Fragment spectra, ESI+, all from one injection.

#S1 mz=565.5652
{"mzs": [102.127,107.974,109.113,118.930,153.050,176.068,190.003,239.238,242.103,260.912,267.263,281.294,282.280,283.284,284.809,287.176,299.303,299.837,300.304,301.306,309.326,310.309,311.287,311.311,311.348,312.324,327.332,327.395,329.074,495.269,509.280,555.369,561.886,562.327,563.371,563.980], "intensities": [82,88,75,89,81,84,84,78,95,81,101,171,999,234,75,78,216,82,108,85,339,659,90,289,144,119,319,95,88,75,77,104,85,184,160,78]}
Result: Tentative composition C36H73N2O2+. Elutes at 10.5 min.
Chance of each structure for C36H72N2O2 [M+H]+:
- N-[2-(hexadecanoylamino)ethyl]octadecanamide, CCCCCCCCCCCCCCCCCC(=O)NCCNC(=O)CCCCCCCCCCCCCCC 0.29
- N-[4-(hexadecanoylamino)butyl]hexadecanamide, CCCCCCCCCCCCCCCC(=O)NCCCCNC(=O)CCCCCCCCCCCCCCC 0.07
- none of these 0.64
Fragment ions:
- 312.324 C20H42NO+
- 310.309 C20H40NO+
- 309.326 C20H41N2+
- 299.303 C18H39N2O+
- 282.280 C18H36NO+
- 281.294 C18H37N2+
- 102.127 C6H16N+

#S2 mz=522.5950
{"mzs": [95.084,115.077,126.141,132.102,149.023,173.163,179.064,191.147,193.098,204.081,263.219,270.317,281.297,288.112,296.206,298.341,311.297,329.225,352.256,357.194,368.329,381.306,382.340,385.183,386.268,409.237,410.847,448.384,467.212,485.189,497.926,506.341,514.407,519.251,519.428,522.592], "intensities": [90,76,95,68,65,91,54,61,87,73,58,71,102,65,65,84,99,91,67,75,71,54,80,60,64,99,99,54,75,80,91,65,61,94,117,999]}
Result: Tentative composition C36H76N+. This spectrum alone may not be enough to confirm it. Elutes at 9.4 min.

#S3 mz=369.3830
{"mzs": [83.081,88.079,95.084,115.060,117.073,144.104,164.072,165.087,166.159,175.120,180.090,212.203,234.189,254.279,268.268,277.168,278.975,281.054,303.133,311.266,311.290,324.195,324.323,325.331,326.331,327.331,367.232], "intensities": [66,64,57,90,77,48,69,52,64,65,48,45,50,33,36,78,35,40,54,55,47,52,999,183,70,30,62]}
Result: Ion C23H49N2O+, likely [M+H]+ of C23H48N2O; structure open. Elutes at 8.4 min.
Chance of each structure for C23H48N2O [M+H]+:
- Stearamidopropyl dimethylamine, CCCCCCCCCCCCCCCCCC(=O)NCCCN(C)C 0.32
- N-[3-(dimethylamino)propyl]-16-methylheptadecanamide, CC(C)CCCCCCCCCCCCCCC(=O)NCCCN(C)C 0.11
- N-[1-(dimethylamino)propan-2-yl]octadecanamide, CCCCCCCCCCCCCCCCCC(=O)NC(C)CN(C)C 0.03
- N-[3-(ethylamino)propyl]octadecanamide, CCCCCCCCCCCCCCCCCC(=O)NCCCNCC 0.03
- none of these 0.51
Fragment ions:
- 324.323 C21H42NO+ loss of C2H7N
- 166.159 C11H20N+
- 95.084 C7H11+

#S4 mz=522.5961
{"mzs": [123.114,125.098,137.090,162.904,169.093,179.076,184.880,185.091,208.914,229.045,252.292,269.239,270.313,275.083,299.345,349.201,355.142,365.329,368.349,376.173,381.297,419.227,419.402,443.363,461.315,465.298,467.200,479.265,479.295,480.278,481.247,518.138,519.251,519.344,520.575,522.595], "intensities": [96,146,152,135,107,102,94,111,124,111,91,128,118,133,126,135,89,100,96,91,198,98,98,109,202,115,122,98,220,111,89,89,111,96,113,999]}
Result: Tentative composition C36H76N+. Much of the strong signal is not assigned to this ion. Elutes at 9.3 min.

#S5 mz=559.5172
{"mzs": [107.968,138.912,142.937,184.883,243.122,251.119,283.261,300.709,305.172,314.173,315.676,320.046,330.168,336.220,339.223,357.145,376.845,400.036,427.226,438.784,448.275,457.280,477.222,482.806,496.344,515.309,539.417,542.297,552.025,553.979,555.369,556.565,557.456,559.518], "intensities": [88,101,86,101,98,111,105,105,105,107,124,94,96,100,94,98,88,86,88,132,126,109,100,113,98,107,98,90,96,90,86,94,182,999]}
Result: Tentative composition C34H68N2NaO2+. This ion alone may not settle the call. Elutes at 10.5 min.

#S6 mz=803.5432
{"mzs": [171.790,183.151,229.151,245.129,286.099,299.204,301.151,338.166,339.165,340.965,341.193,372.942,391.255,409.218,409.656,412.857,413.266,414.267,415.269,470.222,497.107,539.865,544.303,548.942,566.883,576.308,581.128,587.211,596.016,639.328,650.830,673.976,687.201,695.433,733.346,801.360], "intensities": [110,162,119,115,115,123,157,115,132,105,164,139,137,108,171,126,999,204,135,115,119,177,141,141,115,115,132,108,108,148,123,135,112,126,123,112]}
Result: Tentative composition C48H76NaO8+. Much of the strong signal is not assigned to this ion. Elutes at 5.1 min.

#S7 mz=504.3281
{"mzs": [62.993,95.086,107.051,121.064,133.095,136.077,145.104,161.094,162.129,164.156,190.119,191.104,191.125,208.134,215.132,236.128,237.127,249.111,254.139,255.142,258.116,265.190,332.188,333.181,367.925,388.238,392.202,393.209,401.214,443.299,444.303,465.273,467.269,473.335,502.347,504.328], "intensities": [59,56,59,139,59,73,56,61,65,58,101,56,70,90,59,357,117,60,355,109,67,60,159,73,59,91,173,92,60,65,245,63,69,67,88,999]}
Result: Neutral losses: C2H4O2 to 444.303. By mass alone: 95.086 C7H11+. No formula scored well. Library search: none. Elutes at 8.8 min.

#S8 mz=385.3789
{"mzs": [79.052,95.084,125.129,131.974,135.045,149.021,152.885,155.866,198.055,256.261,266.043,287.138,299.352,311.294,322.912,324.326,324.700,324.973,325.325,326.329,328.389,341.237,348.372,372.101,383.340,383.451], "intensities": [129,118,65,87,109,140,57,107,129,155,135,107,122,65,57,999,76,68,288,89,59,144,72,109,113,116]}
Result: Formula candidates: C23H49N2O2+, score 0.17. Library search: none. Elutes at 8.0 min.

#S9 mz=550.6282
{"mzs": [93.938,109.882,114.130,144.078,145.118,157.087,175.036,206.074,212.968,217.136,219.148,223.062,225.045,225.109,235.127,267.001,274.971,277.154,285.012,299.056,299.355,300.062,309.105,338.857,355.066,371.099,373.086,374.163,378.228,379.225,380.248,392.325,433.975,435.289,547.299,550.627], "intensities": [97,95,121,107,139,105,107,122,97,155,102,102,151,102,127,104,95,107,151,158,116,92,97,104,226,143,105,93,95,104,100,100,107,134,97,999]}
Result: Tentative composition C38H80N+. Much of the strong signal is not assigned to this ion. Elutes at 8.9 min.

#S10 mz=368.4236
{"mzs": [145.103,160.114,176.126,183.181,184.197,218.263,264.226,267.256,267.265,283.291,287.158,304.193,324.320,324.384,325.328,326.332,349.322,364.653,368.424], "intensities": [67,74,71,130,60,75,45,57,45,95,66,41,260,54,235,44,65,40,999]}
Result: Tentative composition C25H54N+. This scan alone may not settle the call. Elutes at 9.4 min.

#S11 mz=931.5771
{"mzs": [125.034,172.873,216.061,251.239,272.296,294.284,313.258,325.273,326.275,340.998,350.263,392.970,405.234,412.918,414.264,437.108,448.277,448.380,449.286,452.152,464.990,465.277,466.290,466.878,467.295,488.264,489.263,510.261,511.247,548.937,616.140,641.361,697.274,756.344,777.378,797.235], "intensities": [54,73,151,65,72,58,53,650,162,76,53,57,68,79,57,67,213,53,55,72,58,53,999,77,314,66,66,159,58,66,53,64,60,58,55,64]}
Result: Tentative composition C44H89N2O14P2+. This scan alone may not settle the call. Elutes at 6.6 min.
Fragment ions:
- 466.290 C22H45NO7P+
- 325.273 C20H37O3+
- 125.034 C5H5N2O2+

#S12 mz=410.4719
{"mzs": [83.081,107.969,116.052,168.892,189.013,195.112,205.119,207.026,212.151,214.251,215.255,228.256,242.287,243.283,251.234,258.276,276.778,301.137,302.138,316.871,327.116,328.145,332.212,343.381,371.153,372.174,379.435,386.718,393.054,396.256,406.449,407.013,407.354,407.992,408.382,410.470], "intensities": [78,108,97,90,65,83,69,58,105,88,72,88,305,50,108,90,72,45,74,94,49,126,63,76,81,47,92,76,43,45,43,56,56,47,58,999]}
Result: Tentative composition C28H60N+. Elutes at 10.6 min.

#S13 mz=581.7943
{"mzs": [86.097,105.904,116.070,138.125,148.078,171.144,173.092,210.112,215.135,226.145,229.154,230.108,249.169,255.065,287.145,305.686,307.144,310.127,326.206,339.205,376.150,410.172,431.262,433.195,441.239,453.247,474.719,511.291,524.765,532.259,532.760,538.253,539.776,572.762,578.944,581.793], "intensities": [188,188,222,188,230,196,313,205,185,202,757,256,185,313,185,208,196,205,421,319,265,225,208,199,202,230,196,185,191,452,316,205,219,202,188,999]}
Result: By mass alone: 116.070 C5H10NO2+, 86.097 C5H12N+. No formula scored well. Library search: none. Elutes at 4.3 min.

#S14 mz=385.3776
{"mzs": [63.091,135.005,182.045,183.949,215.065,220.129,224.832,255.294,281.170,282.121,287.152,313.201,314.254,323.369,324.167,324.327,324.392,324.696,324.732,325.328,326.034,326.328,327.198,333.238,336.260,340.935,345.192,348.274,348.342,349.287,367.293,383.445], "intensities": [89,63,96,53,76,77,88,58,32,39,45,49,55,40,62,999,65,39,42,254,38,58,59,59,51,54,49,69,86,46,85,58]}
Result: Tentative composition C23H49N2O2+. This scan alone may not settle the call. Elutes at 7.9 min.
Fragment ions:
- 324.327 C21H42NO+ loss of C2H7NO

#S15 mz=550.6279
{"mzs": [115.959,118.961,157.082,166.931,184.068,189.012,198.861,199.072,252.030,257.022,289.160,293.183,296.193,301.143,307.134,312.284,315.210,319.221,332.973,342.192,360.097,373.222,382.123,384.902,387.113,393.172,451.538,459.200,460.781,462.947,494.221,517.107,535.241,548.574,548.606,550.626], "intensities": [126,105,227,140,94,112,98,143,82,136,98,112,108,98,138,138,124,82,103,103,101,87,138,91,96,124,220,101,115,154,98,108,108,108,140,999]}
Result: Tentative composition C38H80N+. Much of the strong signal is not assigned to this ion. Elutes at 7.1 min.

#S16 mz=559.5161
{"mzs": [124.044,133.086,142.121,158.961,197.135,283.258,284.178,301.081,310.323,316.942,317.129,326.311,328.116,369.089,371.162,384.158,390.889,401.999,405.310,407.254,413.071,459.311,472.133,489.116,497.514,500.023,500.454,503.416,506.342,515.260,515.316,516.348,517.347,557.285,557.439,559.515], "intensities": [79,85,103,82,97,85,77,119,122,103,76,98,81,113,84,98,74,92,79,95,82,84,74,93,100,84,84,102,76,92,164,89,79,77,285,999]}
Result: Tentative composition C34H68N2NaO2+. This ion alone may not settle the call. Elutes at 10.5 min.

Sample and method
Source: Escherichia coli
Mass spectrometer: maXis
Study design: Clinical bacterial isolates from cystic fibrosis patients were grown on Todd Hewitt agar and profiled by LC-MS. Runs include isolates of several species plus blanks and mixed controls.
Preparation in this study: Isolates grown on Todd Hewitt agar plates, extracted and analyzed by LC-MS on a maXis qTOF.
Sample metadata: medium: Todd Hewitt agar; material: clinical isolate from cystic fibrosis patient
Title: CF Strains Todd Hewitt Agar
